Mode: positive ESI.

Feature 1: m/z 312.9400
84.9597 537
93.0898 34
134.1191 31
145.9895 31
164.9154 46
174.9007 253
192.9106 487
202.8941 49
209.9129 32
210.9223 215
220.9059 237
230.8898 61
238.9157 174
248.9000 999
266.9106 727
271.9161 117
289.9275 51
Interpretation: Reads as inorganic or metal-containing ion. Elutes at 6.7 min.

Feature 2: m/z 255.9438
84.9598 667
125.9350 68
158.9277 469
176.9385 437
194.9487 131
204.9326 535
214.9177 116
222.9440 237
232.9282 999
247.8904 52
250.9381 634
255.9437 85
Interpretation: Reads as inorganic or metal-containing ion. Elutes at 6.7 min.

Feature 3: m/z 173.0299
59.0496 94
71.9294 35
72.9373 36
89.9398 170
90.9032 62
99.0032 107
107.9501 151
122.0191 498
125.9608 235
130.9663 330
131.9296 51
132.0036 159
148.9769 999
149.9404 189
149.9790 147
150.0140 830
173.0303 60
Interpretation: Reads as inorganic or metal-containing ion. Elutes at 6.7 min.

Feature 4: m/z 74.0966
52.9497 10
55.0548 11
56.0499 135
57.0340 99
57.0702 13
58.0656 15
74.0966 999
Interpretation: Likely formula C4H11N ([M+H]+, ion C4H12N+). Elutes at 6.7 min.

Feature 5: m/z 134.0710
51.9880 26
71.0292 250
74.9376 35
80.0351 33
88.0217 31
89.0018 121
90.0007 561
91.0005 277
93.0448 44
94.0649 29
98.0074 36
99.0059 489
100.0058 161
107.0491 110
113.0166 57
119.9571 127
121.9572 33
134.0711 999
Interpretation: Ion formula probably C7H8N3+. This ion alone may not settle the call. Some main peaks are unassigned, so the spectrum may be mixed. Elutes at 6.7 min.

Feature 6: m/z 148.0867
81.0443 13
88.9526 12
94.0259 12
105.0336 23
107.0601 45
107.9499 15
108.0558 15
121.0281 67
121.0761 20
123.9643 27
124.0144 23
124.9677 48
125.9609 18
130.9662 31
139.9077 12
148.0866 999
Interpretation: Ion formula probably C8H10N3+. This scan alone may not settle the call. Elutes at 6.8 min.

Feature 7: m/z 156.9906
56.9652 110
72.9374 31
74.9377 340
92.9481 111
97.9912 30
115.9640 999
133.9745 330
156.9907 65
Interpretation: Reads as inorganic or metal-containing ion. Elutes at 6.8 min.

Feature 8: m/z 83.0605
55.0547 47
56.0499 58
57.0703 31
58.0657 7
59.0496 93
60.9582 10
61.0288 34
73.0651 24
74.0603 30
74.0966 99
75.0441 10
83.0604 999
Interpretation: Ion formula probably C4H7N2+. Elutes at 6.8 min.

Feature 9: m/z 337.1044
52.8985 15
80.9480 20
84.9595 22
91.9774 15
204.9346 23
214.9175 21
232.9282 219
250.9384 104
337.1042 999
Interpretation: Ion formula probably C18H18NaO5+. This scan alone may not settle the call. Elutes at 6.8 min.

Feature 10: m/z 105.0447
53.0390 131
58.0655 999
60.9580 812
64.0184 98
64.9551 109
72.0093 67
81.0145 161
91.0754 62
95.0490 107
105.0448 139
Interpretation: No annotation. Elutes at 6.8 min.

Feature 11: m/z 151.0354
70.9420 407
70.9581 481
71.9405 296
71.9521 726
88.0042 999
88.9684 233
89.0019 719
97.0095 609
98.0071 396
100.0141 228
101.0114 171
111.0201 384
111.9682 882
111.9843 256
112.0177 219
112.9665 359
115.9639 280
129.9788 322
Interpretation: No confident match or formula. Elutes at 6.8 min.

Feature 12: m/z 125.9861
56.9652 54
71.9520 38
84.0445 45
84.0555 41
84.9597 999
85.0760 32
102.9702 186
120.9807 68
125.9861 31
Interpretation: Likely calcium adduct ion: CaC3H4NO2+. Elutes at 6.9 min.

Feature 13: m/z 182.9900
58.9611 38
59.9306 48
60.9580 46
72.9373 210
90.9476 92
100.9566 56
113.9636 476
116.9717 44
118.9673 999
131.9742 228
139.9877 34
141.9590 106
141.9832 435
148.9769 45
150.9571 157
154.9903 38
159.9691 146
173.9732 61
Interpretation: Reads as inorganic or metal-containing ion. Elutes at 6.9 min.

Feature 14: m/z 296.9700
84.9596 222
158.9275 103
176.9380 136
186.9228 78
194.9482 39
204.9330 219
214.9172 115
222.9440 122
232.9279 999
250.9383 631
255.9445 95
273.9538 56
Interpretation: Reads as inorganic or metal-containing ion. Elutes at 6.9 min.

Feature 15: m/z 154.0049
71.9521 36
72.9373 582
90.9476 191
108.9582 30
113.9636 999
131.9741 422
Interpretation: Reads as inorganic or metal-containing ion. Elutes at 6.9 min.

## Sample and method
Source given for the study: food fermentation metagenome
MS platform: Q Exactive
Preparation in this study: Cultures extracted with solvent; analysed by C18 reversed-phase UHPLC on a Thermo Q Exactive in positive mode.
Run details: method: C18 RP-UHPLC positive, Q Exactive
Title: cheese cultures - Jan 2018
